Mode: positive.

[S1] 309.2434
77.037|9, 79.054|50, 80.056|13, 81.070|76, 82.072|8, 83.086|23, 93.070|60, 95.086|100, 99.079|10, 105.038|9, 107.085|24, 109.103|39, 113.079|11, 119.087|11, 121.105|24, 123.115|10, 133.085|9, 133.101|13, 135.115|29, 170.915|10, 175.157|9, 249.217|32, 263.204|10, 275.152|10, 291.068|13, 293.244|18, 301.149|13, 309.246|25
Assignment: Composition C19H33O3+; not identified further. This scan alone may not settle the call. Elutes at 4.3 min.
Assigned peaks: 309.246 C19H33O3+ precursor; 133.101 C10H13+; 119.087 C9H11+; 107.085 C8H11+; 95.086 C7H11+; 93.070 C7H9+; 83.086 C6H11+; 81.070 C6H9+; 79.054 C6H7+; 77.037 C6H5+

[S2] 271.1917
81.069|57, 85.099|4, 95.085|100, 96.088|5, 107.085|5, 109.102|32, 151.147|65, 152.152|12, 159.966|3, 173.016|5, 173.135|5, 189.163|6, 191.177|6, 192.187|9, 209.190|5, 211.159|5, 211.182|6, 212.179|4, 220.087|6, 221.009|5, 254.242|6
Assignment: C15H27O4+; most likely C15H26O4 as [M+H]+. No structure assigned. Elutes at 4.1 min.
Assigned peaks: 209.190 C14H25O+ (CH2O3 lost); 189.163 C14H21+ (CH6O4 lost); 151.147 C11H19+; 109.102 C8H13+; 107.085 C8H11+; 95.085 C7H11+; 81.069 C6H9+

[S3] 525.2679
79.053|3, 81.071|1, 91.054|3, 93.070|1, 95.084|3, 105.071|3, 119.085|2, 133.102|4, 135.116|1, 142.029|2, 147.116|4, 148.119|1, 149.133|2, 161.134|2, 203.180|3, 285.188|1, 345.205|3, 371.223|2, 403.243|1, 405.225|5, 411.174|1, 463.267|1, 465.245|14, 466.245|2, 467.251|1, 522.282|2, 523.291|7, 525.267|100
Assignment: Ion formula probably C25H42NaO10+. This scan alone may not settle the call. Elutes at 4.0 min.
Assigned peaks: 525.267 C25H42NaO10+ precursor; 465.245 C23H38NaO8+ (C2H4O2 lost); 463.267 C24H40NaO7+ (CH2O3 lost); 403.243 C22H36NaO5+; 345.205 C19H30NaO4+; 203.180 C15H23+; 161.134 C12H17+; 149.133 C11H17+; 147.116 C11H15+; 135.116 C10H15+; 133.102 C10H13+; 119.085 C9H11+; 105.071 C8H9+; 93.070 C7H9+; 91.054 C7H7+; 81.071 C6H9+

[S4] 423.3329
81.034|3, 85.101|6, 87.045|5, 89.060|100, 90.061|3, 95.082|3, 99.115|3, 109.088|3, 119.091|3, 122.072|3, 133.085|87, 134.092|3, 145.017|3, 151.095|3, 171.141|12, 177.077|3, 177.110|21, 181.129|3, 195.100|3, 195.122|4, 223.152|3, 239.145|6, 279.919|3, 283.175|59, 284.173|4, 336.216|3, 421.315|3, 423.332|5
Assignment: Tentatively CCCCCCCCCCOCCOCCOCCOCCOCCOCCO or a related isomer (C22H46O7, [M+H]+). Elutes at 4.0 min.
Chance of each structure for C22H46O7 [M+H]+: CCCCCCCCCCOCCOCCOCCOCCOCCOCCO, p=0.61; CCCCCC(CCC)COCCOCCOCCOCCOCCOCCO, p=0.05; something else, p=0.34
Assigned peaks: 423.332 C22H47O7+ precursor; 283.175 C12H27O7+; 195.122 C8H19O5+; 133.085 C6H13O3+; 89.060 C4H9O2+; 87.045 C4H7O2+; 85.101 C6H13+

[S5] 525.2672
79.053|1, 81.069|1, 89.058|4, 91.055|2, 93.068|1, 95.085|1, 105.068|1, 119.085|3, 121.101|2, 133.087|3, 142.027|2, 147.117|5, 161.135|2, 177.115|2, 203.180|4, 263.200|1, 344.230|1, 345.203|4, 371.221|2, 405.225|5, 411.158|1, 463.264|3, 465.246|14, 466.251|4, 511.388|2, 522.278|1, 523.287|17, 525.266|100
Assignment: Ion formula probably C25H42NaO10+. This scan alone may not settle the call. Elutes at 4.0 min.
Assigned peaks: 525.266 C25H42NaO10+ precursor; 465.246 C23H38NaO8+ (C2H4O2 lost); 463.264 C24H40NaO7+ (CH2O3 lost); 345.203 C19H30NaO4+; 203.180 C15H23+; 147.117 C11H15+; 133.087 C6H13O3+; 121.101 C9H13+; 119.085 C9H11+; 95.085 C7H11+; 91.055 C7H7+; 89.058 C4H9O2+; 81.069 C6H9+

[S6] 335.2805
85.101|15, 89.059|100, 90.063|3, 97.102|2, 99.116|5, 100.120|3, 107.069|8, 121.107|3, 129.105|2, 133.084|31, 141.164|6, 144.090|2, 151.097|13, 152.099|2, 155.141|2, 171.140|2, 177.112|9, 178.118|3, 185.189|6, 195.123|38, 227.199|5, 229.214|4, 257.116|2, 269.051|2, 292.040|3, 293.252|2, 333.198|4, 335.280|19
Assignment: Tentatively 2-[2-[2-(2-decoxyethoxy)ethoxy]ethoxy]ethanol, CCCCCCCCCCOCCOCCOCCOCCO or a related isomer (C18H38O5, [M+H]+). Elutes at 4.2 min.
Chance of each structure for C18H38O5 [M+H]+: 2-[2-[2-(2-decoxyethoxy)ethoxy]ethoxy]ethanol, CCCCCCCCCCOCCOCCOCCOCCO, p=0.54; 2-[2-[2-[2-(3-methylnonoxy)ethoxy]ethoxy]ethoxy]ethanol, CCCCCCC(C)CCOCCOCCOCCOCCO, p=0.06; 2-[2-[2-[2-(2-methylnonoxy)ethoxy]ethoxy]ethoxy]ethanol, CCCCCCCC(C)COCCOCCOCCOCCO, p=0.03; something else, p=0.37
Assigned peaks: 335.280 C18H39O5+ precursor; 195.123 C8H19O5+; 185.189 C12H25O+; 151.097 C6H15O4+; 141.164 C10H21+; 107.069 C4H11O3+; 99.116 C7H15+; 85.101 C6H13+

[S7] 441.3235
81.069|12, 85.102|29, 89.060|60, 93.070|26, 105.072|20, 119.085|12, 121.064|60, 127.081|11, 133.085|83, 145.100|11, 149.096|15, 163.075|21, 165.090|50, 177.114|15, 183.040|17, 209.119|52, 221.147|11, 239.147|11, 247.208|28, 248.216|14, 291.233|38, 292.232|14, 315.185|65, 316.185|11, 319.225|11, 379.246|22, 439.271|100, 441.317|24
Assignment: Ion formula probably C25H45O6+. Elutes at 4.7 min.
Assigned peaks: 441.317 C25H45O6+ precursor; 379.246 C22H35O5+ (C3H10O lost); 291.233 C19H31O2+; 239.147 C10H23O6+; 165.090 C10H13O2+; 163.075 C10H11O2+; 149.096 C10H13O+; 145.100 C11H13+; 121.064 C8H9O+; 119.085 C9H11+; 93.070 C7H9+; 85.102 C6H13+; 81.069 C6H9+

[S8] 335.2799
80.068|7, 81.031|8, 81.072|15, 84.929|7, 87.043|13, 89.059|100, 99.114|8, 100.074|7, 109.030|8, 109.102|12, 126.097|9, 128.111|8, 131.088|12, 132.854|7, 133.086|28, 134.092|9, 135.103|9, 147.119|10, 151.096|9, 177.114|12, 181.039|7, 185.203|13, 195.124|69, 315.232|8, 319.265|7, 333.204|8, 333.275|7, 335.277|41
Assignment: Tentatively 2-[2-[2-(2-decoxyethoxy)ethoxy]ethoxy]ethanol, CCCCCCCCCCOCCOCCOCCOCCO or a related isomer (C18H38O5, [M+H]+). This scan alone may not settle the call. Elutes at 4.2 min.
Chance of each structure for C18H38O5 [M+H]+: 2-[2-[2-(2-decoxyethoxy)ethoxy]ethoxy]ethanol, CCCCCCCCCCOCCOCCOCCOCCO, p=0.51; 2-[2-[2-[2-(3-methylnonoxy)ethoxy]ethoxy]ethoxy]ethanol, CCCCCCC(C)CCOCCOCCOCCOCCO, p=0.05; 2-[2-[2-[2-(2-methylnonoxy)ethoxy]ethoxy]ethoxy]ethanol, CCCCCCCC(C)COCCOCCOCCOCCO, p=0.03; something else, p=0.41
Assigned peaks: 335.277 C18H39O5+ precursor; 195.124 C8H19O5+; 151.096 C6H15O4+; 109.102 C8H13+; 87.043 C4H7O2+

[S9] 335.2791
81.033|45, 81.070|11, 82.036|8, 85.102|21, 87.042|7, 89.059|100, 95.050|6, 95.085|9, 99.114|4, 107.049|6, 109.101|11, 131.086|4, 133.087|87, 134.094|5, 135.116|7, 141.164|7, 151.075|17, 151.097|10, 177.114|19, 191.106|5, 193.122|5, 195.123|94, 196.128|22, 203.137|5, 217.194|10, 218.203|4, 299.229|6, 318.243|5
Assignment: Tentatively 2-[2-[2-(2-decoxyethoxy)ethoxy]ethoxy]ethanol, CCCCCCCCCCOCCOCCOCCOCCO or a related isomer (C18H38O5, [M+H]+). Elutes at 4.1 min.
Chance of each structure for C18H38O5 [M+H]+: 2-[2-[2-(2-decoxyethoxy)ethoxy]ethoxy]ethanol, CCCCCCCCCCOCCOCCOCCOCCO, p=0.52; 2-[2-[2-[2-(3-methylnonoxy)ethoxy]ethoxy]ethoxy]ethanol, CCCCCCC(C)CCOCCOCCOCCOCCO, p=0.06; 2-[2-[2-[2-(2-methylnonoxy)ethoxy]ethoxy]ethoxy]ethanol, CCCCCCCC(C)COCCOCCOCCOCCO, p=0.03; something else, p=0.39
Assigned peaks: 217.194 C16H25+; 195.123 C8H19O5+; 151.097 C6H15O4+; 141.164 C10H21+; 135.116 C10H15+; 131.086 C10H11+; 109.101 C8H13+; 107.049 C7H7O+; 95.085 C7H11+; 95.050 C6H7O+; 85.102 C6H13+; 81.070 C6H9+; 81.033 C5H5O+

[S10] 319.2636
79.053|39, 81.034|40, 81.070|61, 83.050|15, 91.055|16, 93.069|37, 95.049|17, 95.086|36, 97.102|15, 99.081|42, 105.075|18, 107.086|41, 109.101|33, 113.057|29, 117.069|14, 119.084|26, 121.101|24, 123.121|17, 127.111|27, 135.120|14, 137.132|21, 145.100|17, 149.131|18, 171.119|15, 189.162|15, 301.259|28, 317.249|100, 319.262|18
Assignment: Ion formula probably C21H35O2+. Elutes at 4.0 min.
Assigned peaks: 319.262 C21H35O2+ precursor; 137.132 C10H17+; 127.111 C8H15O+; 121.101 C9H13+; 117.069 C9H9+; 109.101 C8H13+; 107.086 C8H11+; 99.081 C6H11O+; 97.102 C7H13+; 95.086 C7H11+; 95.049 C6H7O+; 93.069 C7H9+; 91.055 C7H7+; 83.050 C5H7O+; 81.070 C6H9+; 81.034 C5H5O+; 79.053 C6H7+

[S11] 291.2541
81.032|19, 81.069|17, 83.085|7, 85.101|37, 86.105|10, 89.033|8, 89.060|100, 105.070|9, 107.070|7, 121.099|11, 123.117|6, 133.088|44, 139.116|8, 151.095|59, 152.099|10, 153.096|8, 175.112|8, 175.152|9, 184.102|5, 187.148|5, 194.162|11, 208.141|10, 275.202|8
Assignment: C16H35O4+; most likely C16H34O4 as [M+H]+. No structure assigned. Likely class: Organooxygen compounds. This scan alone may not settle the call. Elutes at 4.2 min.
Chance of each structure for C16H34O4 [M+H]+: 2-[2-(2-decoxyethoxy)ethoxy]ethanol, CCCCCCCCCCOCCOCCOCCO, p=0.31; 2-[2-[2-(3-methylnonoxy)ethoxy]ethoxy]ethanol, CCCCCCC(C)CCOCCOCCOCCO, p=0.03; something else, p=0.66
Assigned peaks: 151.095 C6H15O4+; 123.117 C9H15+; 107.070 C4H11O3+; 105.070 C8H9+; 85.101 C6H13+; 83.085 C6H11+; 81.069 C6H9+

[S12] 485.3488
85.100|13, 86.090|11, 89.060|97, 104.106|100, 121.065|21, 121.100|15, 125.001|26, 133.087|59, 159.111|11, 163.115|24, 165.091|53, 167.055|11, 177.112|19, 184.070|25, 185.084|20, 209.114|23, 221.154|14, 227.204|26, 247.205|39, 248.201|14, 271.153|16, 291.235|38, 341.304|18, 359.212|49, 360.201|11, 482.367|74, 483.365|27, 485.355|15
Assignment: C27H49O7+; most likely C27H48O7 as [M+H]+. No structure assigned. Elutes at 4.7 min.

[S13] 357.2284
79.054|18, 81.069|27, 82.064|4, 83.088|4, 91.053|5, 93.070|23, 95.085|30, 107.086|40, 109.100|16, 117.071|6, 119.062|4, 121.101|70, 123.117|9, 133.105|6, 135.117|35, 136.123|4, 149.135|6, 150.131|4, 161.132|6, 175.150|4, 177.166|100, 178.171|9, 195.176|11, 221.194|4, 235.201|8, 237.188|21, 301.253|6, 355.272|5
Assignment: C19H33O6+; most likely C19H32O6 as [M+H]+. No structure assigned. Elutes at 3.9 min.
Assigned peaks: 195.176 C13H23O+; 175.150 C13H19+; 161.132 C12H17+; 135.117 C10H15+; 123.117 C9H15+; 121.101 C9H13+; 117.071 C9H9+; 109.100 C8H13+; 107.086 C8H11+; 95.085 C7H11+; 93.070 C7H9+; 91.053 C7H7+; 81.069 C6H9+; 79.054 C6H7+

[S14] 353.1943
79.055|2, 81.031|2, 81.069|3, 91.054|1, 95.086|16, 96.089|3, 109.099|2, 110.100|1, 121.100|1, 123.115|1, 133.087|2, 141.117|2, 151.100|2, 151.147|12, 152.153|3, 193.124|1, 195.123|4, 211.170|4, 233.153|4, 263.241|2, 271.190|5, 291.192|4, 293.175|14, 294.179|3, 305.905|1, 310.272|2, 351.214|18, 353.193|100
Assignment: C17H30NaO6+; most likely C17H30O6 as [M+Na]+. No structure assigned. Elutes at 4.1 min.
Chance of each structure for C17H30O6 [M+Na]+: (3,7-diacetyloxy-2,8-dimethylnonan-5-yl) acetate, CC(=O)OC(CC(OC(C)=O)C(C)C)CC(OC(C)=O)C(C)C, p=0.11; 2,2-bis(acetyloxymethyl)nonyl acetate, CCCCCCCC(COC(C)=O)(COC(C)=O)COC(C)=O, p=0.11; something else, p=0.78
Assigned peaks: 353.193 C17H30NaO6+ precursor; 293.175 C17H25O4+ (H5NaO2 lost); 291.192 C16H28NaO3+ (CH2O3 lost); 211.170 C13H23O2+; 195.123 C8H19O5+; 133.087 C6H13O3+; 121.100 C9H13+; 95.086 C7H11+; 91.054 C7H7+; 81.069 C6H9+; 81.031 C3H6NaO+; 79.055 C6H7+

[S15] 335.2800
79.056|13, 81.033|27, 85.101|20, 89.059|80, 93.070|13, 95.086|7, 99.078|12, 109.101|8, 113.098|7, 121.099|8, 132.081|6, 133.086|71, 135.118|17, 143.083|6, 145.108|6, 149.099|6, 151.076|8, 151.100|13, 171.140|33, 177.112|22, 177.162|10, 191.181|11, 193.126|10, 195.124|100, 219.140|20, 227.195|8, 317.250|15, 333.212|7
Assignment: Ion formula probably C18H39O5+. Elutes at 4.1 min.
Chance of each structure for C18H38O5 [M+H]+: 2-[2-[2-(2-decoxyethoxy)ethoxy]ethoxy]ethanol, CCCCCCCCCCOCCOCCOCCOCCO, p=0.39; something else, p=0.61
Assigned peaks: 195.124 C8H19O5+; 177.162 C13H21+; 135.118 C10H15+; 109.101 C8H13+; 95.086 C7H11+; 93.070 C7H9+; 85.101 C6H13+; 81.033 C5H5O+

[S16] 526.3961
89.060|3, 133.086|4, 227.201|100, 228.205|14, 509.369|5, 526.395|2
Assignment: Likely CCCCCCCCCCCC(=O)OCCOCCOCCOCCOCCOCCOCCO or a close isomer (C26H52O9, [M+NH4]+). Elutes at 4.5 min.
Chance of each structure for C26H52O9 [M+NH4]+: CCCCCCCCCCCC(=O)OCCOCCOCCOCCOCCOCCOCCO, p=0.73; something else, p=0.27
Assigned peaks: 526.395 C26H56NO9+ precursor; 509.369 C26H53O9+ (NH3 lost); 227.201 C14H27O2+; 133.086 C6H13O3+

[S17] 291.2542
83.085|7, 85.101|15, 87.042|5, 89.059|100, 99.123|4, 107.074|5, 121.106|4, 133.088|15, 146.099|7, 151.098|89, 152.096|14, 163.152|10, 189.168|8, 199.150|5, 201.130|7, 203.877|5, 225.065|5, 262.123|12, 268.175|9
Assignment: C16H35O4+; most likely C16H34O4 as [M+H]+. No structure assigned. Likely class: Organooxygen compounds. This scan alone may not settle the call. Elutes at 4.2 min.
Chance of each structure for C16H34O4 [M+H]+: 2-[2-(2-decoxyethoxy)ethoxy]ethanol, CCCCCCCCCCOCCOCCOCCO, p=0.44; 2-[2-(2-decan-2-yloxyethoxy)ethoxy]ethanol, CCCCCCCCC(C)OCCOCCOCCO, p=0.13; 2-[2-(2-decan-3-yloxyethoxy)ethoxy]ethanol, CCCCCCCC(CC)OCCOCCOCCO, p=0.04; something else, p=0.39
Assigned peaks: 151.098 C6H15O4+; 85.101 C6H13+; 83.085 C6H11+

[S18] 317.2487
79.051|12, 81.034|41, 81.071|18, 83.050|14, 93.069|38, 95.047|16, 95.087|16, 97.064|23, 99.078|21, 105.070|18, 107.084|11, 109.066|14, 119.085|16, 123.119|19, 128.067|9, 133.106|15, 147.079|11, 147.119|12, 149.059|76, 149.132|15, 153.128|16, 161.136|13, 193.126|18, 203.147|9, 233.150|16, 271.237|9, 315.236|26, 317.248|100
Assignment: Ion formula probably C21H33O2+. Elutes at 4.0 min.
Chance of each structure for C21H32O2 [M+H]+: Ethyltestosterone, CCC1(O)CCC2C3CCC4=CC(=O)CCC4(C)C3CCC21C, p=0.10; 20-hydroxypregn-4-en-3-one, CC(O)C1CCC2C3CCC4=CC(=O)CCC4(C)C3CCC12C, p=0.06; Calusterone, CC1CC2=CC(=O)CCC2(C)C2CCC3(C)C(CCC3(C)O)C12, p=0.05; something else, p=0.79
Assigned peaks: 317.248 C21H33O2+ precursor; 153.128 C10H17O+; 149.132 C11H17+; 149.059 C9H9O2+; 147.079 C10H11O+; 119.085 C9H11+; 109.066 C7H9O+; 105.070 C8H9+; 97.064 C6H9O+; 95.087 C7H11+; 93.069 C7H9+; 83.050 C5H7O+; 81.071 C6H9+; 81.034 C5H5O+

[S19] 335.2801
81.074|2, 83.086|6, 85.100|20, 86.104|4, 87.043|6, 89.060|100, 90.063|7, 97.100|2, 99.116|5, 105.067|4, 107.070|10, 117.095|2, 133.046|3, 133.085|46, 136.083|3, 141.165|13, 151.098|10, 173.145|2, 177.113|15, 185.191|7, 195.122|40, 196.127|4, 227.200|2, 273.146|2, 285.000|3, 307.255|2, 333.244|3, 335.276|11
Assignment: Tentatively 2-[2-[2-(2-decoxyethoxy)ethoxy]ethoxy]ethanol, CCCCCCCCCCOCCOCCOCCOCCO or a related isomer (C18H38O5, [M+H]+). Elutes at 4.2 min.
Chance of each structure for C18H38O5 [M+H]+: 2-[2-[2-(2-decoxyethoxy)ethoxy]ethoxy]ethanol, CCCCCCCCCCOCCOCCOCCOCCO, p=0.54; 2-[2-[2-[2-(3-methylnonoxy)ethoxy]ethoxy]ethoxy]ethanol, CCCCCCC(C)CCOCCOCCOCCOCCO, p=0.06; 2-[2-[2-[2-(2-methylnonoxy)ethoxy]ethoxy]ethoxy]ethanol, CCCCCCCC(C)COCCOCCOCCOCCO, p=0.03; something else, p=0.37
Assigned peaks: 335.276 C18H39O5+ precursor; 195.122 C8H19O5+; 185.191 C12H25O+; 151.098 C6H15O4+; 141.165 C10H21+; 107.070 C4H11O3+; 99.116 C7H15+; 87.043 C4H7O2+; 85.100 C6H13+; 83.086 C6H11+

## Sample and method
Species: Homo sapiens
Mass spectrometer: maXis
Sample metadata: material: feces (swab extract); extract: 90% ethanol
Title: AMG 500 09202016
